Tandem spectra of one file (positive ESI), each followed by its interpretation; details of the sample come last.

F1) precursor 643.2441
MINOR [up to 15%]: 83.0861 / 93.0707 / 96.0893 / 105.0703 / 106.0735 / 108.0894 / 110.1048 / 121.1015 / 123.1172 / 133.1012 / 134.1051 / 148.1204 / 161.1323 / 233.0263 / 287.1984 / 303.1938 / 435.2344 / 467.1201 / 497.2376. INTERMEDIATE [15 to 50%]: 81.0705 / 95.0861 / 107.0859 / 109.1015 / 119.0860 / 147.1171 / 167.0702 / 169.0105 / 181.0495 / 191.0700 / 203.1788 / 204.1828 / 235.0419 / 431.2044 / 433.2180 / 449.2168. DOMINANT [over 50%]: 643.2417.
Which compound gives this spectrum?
Small ions: 161.1323 C12H17+, 147.1171 C11H15+, 133.1012 C10H13+, 123.1172 C9H15+, 121.1015 C9H13+, 119.0860 C9H11+, 109.1015 C8H13+, 107.0859 C8H11+, 105.0703 C8H9+, 95.0861 C7H11+, 83.0861 C6H11+, 81.0705 C6H9+. Formula: undetermined. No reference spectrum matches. It comes off at 4.3 min.

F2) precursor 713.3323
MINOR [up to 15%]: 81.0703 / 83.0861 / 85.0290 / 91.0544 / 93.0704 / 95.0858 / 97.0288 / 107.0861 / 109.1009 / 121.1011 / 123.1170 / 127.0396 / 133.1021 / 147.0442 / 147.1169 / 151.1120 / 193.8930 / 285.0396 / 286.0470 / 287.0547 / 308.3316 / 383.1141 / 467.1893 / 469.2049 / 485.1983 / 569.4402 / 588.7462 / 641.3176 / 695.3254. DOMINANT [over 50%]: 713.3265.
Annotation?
Mass differences fit H2O to 695.3254. Small ions: 151.1120 C10H15O+, 147.1169 C11H15+, 127.0396 C6H7O3+, 123.1170 C9H15+, 121.1011 C9H13+, 109.1009 C8H13+, 107.0861 C8H11+, 97.0288 C5H5O2+, 95.0858 C7H11+, 93.0704 C7H9+, 91.0544 C7H7+, 85.0290 C4H5O2+, 83.0861 C6H11+, 81.0703 C6H9+. Candidate ion formulas, none certain: C30H53N2O17+ (100% of fragment height). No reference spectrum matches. It comes off at 4.2 min.

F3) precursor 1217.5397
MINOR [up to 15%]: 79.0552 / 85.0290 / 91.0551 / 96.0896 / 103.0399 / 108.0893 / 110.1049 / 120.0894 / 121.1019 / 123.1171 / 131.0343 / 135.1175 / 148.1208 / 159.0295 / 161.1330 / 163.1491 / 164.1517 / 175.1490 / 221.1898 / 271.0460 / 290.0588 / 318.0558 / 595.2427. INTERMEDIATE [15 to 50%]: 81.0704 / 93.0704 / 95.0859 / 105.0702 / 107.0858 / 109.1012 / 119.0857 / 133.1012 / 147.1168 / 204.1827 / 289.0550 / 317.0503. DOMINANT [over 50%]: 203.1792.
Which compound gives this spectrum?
Small ions: 161.1330 C12H17+, 159.0295 C6H7O5+, 147.1168 C11H15+, 135.1175 C10H15+, 133.1012 C10H13+, 123.1171 C9H15+, 121.1019 C9H13+, 119.0857 C9H11+, 109.1012 C8H13+, 107.0858 C8H11+, 105.0702 C8H9+, 95.0859 C7H11+, 93.0704 C7H9+, 85.0290 C4H5O2+, 81.0704 C6H9+. Formula: undetermined. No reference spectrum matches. It comes off at 4.4 min.

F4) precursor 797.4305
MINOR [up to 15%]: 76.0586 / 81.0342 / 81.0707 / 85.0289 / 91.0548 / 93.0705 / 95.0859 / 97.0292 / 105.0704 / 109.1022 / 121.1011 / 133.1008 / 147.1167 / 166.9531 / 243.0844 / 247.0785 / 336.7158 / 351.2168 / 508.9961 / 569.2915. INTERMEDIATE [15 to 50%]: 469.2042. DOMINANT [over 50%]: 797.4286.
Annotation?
Small ions: 147.1167 C11H15+, 121.1011 C9H13+, 105.0704 C8H9+, 95.0859 C7H11+, 93.0705 C7H9+, 91.0548 C7H7+, 85.0289 C4H5O2+, 81.0342 C5H5O+. Formula: undetermined. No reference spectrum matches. It comes off at 4.4 min.

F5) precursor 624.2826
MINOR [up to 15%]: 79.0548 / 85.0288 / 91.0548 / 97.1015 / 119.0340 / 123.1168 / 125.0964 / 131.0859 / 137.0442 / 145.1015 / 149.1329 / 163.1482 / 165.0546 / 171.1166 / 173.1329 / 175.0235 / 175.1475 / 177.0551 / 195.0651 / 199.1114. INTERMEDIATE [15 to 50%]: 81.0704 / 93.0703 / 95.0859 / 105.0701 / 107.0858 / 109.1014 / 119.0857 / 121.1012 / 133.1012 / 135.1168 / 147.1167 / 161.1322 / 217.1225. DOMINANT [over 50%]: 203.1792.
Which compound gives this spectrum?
Ion C27H46NO15+, likely [M+NH4]+ of C27H42O15; structure open. Confidence 0.77. It comes off at 4.2 min.
Peaks: 79.0548: C6H7+; 81.0704: C6H9+; 91.0548: C7H7+; 93.0703: C7H9+; 95.0859: C7H11+; 105.0701: C8H9+; 107.0858: C8H11+; 109.1014: C8H13+; 119.0857: C9H11+; 121.1012: C9H13+; 123.1168: C9H15+; 133.1012: C10H13+; 135.1168: C10H15+; 145.1015: C11H13+; 147.1167: C11H15+; 149.1329: C11H17+; 161.1322: C12H17+; 163.1482: C12H19+; 171.1166: C13H15+; 175.1475: C13H19+; 177.0551: C10H9O3+; 195.0651: C10H11O4+; 199.1114: C14H15O+; 203.1792: C15H23+; 217.1225: C14H17O2+

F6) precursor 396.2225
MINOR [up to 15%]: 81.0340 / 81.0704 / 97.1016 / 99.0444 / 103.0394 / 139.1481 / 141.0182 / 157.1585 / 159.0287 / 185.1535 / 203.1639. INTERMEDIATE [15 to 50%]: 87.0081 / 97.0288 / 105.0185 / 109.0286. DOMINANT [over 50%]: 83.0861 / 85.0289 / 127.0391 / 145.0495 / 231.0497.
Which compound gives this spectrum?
Tentative composition C17H34NO9+. Confidence 0.80. It comes off at 4.2 min.
Peaks: 81.0340: C5H5O+; 81.0704: C6H9+; 83.0861: C6H11+; 85.0289: C4H5O2+; 87.0081: C3H3O3+; 97.0288: C5H5O2+; 97.1016: C7H13+; 99.0444: C5H7O2+; 103.0394: C4H7O3+; 105.0185: C3H5O4+; 109.0286: C6H5O2+; 127.0391: C6H7O3+; 139.1481: C10H19+; 145.0495: C6H9O4+; 157.1585: C10H21O+; 159.0287: C6H7O5+; 203.1639: C11H23O3+

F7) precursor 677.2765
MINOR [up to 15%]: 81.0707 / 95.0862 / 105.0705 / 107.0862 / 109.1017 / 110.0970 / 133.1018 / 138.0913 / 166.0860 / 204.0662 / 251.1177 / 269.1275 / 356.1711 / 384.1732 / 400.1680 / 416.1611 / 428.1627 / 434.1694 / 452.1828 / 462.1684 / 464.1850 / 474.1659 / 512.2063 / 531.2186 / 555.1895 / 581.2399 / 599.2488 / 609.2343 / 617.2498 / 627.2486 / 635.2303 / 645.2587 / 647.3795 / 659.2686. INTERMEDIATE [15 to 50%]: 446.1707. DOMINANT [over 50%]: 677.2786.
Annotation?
Tentative composition C32H46NaO14+. A better scan would help confirm this. It comes off at 4.2 min.

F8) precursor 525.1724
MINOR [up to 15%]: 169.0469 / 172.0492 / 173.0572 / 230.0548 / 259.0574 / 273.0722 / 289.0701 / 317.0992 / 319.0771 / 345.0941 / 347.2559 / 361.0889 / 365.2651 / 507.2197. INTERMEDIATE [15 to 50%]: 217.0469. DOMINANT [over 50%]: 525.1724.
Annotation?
Tentative composition C26H30NaO10+. Confidence 0.57. It comes off at 4.2 min.
Peaks: 173.0572: C9H10NaO2+; 217.0469: C10H10NaO4+; 259.0574: C12H12NaO5+; 345.0941: C16H18NaO7+; 361.0889: C16H18NaO8+; 525.1724: precursor

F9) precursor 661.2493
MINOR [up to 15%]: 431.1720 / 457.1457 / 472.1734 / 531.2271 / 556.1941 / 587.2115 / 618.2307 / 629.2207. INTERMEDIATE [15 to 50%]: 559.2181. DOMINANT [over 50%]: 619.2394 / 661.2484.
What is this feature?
Mass differences fit C2H2O to 619.2394. Formula: undetermined. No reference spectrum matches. It comes off at 4.3 min.

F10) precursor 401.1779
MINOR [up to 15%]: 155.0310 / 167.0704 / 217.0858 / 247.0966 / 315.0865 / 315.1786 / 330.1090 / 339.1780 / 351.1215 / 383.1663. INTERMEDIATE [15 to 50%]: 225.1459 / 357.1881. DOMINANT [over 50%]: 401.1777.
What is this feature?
Tentative composition C17H30NaO9+. Confidence 0.80. It comes off at 4.2 min.
Peaks: 155.0310: C5H8NaO4+; 167.0704: C9H11O3+; 217.0858: C13H13O3+; 225.1459: C11H22NaO3+; 315.1786: C14H28NaO6+ loss of C3H2O3; 357.1881: C16H30NaO7+ loss of CO2; 401.1777: precursor

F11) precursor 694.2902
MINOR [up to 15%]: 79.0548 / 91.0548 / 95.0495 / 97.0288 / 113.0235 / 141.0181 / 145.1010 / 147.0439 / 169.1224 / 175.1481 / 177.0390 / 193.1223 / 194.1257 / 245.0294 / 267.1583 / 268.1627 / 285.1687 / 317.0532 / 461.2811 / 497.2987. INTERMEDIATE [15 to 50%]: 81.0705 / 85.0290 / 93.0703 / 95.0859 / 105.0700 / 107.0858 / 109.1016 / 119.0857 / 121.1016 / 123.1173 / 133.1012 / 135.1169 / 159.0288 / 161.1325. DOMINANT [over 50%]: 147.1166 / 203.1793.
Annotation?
Candidate ion formulas, none certain: C30H48NO17+ (100% of fragment height). The first would be C30H44O17 as [M+NH4]+. Assuming C30H48NO17+: peaks explained: 245.0294 C9H9O8+, 203.1793 C15H23+, 193.1223 C12H17O2+, 177.0390 C6H9O6+, 175.1481 C13H19+, 169.1224 C10H17O2+, 161.1325 C12H17+, 159.0288 C6H7O5+, 147.1166 C11H15+, 147.0439 C9H7O2+, 145.1010 C11H13+, 141.0181 C6H5O4+, 135.1169 C10H15+, 133.1012 C10H13+, 123.1173 C9H15+, 121.1016 C9H13+, 119.0857 C9H11+, 113.0235 C5H5O3+, 109.1016 C8H13+, 107.0858 C8H11+, 105.0700 C8H9+, 97.0288 C5H5O2+, 95.0859 C7H11+, 95.0495 C6H7O+, 93.0703 C7H9+, 91.0548 C7H7+, 85.0290 C4H5O2+, 81.0705 C6H9+, 79.0548 C6H7+. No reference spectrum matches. It comes off at 4.3 min.

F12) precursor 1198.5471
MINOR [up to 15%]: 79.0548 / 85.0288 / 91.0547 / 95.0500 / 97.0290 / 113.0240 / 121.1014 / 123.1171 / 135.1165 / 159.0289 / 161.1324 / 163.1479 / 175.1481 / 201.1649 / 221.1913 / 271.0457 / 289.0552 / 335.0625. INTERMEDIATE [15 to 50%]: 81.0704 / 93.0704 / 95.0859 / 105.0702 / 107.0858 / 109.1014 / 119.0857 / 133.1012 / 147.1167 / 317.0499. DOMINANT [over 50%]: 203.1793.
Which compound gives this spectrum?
Small ions: 163.1479 C12H19+, 161.1324 C12H17+, 147.1167 C11H15+, 135.1165 C10H15+, 133.1012 C10H13+, 123.1171 C9H15+, 121.1014 C9H13+, 119.0857 C9H11+, 109.1014 C8H13+, 107.0858 C8H11+, 105.0702 C8H9+, 95.0859 C7H11+, 93.0704 C7H9+, 91.0547 C7H7+, 85.0288 C4H5O2+, 81.0704 C6H9+, 79.0548 C6H7+. Formula: undetermined. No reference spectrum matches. It comes off at 4.5 min.

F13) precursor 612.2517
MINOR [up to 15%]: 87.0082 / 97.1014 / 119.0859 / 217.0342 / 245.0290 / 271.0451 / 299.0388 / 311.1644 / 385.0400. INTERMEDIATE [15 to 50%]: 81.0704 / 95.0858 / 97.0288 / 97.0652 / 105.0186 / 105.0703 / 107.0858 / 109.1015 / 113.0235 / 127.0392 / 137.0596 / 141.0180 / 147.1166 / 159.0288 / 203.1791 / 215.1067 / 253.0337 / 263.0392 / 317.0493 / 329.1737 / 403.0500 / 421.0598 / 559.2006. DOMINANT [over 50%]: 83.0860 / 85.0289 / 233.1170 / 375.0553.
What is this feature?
Small ions: 147.1166 C11H15+, 127.0392 C6H7O3+, 119.0859 C9H11+, 113.0235 C5H5O3+, 109.1015 C8H13+, 107.0858 C8H11+, 105.0703 C8H9+, 105.0186 C3H5O4+, 97.1014 C7H13+, 97.0652 C6H9O+, 97.0288 C5H5O2+, 95.0858 C7H11+, 87.0082 C3H3O3+, 85.0289 C4H5O2+, 83.0860 C6H11+, 81.0704 C6H9+. Formula: undetermined. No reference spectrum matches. It comes off at 4.3 min.

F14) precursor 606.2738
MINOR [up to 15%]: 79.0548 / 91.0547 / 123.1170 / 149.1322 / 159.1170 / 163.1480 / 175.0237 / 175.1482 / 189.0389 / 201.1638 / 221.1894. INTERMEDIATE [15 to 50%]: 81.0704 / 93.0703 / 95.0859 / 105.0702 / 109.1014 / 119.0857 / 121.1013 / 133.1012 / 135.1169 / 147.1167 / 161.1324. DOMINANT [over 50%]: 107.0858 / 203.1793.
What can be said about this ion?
Ion C27H44NO14+, likely [M+NH4]+ of C27H40O14; structure open. Confidence 0.89. It comes off at 4.2 min.
Peaks: 79.0548: C6H7+; 81.0704: C6H9+; 91.0547: C7H7+; 93.0703: C7H9+; 95.0859: C7H11+; 105.0702: C8H9+; 107.0858: C8H11+; 109.1014: C8H13+; 119.0857: C9H11+; 121.1013: C9H13+; 123.1170: C9H15+; 133.1012: C10H13+; 135.1169: C10H15+; 147.1167: C11H15+; 161.1324: C12H17+; 163.1480: C12H19+; 175.0237: C6H7O6+; 175.1482: C13H19+; 189.0389: C7H9O6+; 203.1793: C15H23+

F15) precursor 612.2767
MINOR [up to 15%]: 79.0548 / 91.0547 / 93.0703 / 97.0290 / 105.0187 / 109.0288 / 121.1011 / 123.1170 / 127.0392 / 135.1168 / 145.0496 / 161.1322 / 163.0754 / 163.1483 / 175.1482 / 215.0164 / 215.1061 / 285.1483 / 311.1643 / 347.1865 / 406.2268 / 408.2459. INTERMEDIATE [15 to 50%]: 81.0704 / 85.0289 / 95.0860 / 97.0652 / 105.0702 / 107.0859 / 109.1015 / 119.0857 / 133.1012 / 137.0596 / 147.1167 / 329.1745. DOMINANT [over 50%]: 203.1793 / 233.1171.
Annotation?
Small ions: 163.1483 C12H19+, 161.1322 C12H17+, 147.1167 C11H15+, 135.1168 C10H15+, 133.1012 C10H13+, 127.0392 C6H7O3+, 123.1170 C9H15+, 121.1011 C9H13+, 119.0857 C9H11+, 109.1015 C8H13+, 107.0859 C8H11+, 105.0702 C8H9+, 97.0652 C6H9O+, 97.0290 C5H5O2+, 95.0860 C7H11+, 93.0703 C7H9+, 91.0547 C7H7+, 85.0289 C4H5O2+, 81.0704 C6H9+, 79.0548 C6H7+. Formula: undetermined. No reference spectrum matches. It comes off at 4.2 min.

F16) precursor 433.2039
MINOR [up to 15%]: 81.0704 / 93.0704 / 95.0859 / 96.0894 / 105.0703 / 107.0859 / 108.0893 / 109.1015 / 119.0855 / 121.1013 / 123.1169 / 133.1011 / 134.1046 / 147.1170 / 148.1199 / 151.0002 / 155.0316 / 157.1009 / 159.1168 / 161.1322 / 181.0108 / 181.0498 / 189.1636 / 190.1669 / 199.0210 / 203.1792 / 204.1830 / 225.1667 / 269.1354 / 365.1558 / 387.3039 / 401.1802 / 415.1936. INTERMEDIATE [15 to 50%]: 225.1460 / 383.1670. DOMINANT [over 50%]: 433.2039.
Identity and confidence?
Mass differences fit H2O to 415.1936. Candidate ion formulas, none certain: C18H34NaO10+ (88% of fragment height). The first would be C18H34O10 as [M+Na]+. Assuming C18H34NaO10+: main product ions: 415.1936 C18H32NaO9+, 401.1802 C17H30NaO9+, 269.1354 C12H22NaO5+, 225.1460 C11H22NaO3+, 203.1792 C15H23+, 199.0210 C6H8NaO6+, 189.1636 C14H21+, 181.0498 C9H9O4+, 161.1322 C12H17+, 159.1168 C12H15+, 157.1009 C12H13+, 155.0316 C5H8NaO4+, 147.1170 C11H15+, 133.1011 C10H13+, 123.1169 C9H15+, 121.1013 C9H13+, 119.0855 C9H11+, 109.1015 C8H13+, 107.0859 C8H11+, 105.0703 C8H9+, 95.0859 C7H11+, 93.0704 C7H9+, 81.0704 C6H9+. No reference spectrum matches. It comes off at 4.1 min.

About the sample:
Source: Stachytarpheta cayennensis
Mass spectrometer: Q Exactive
Method: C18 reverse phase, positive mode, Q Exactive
Extract: methanol-water (4:1)
Material: plant
Latitude and longitude as deposited: 21.63 N, 158.04 W
Dataset: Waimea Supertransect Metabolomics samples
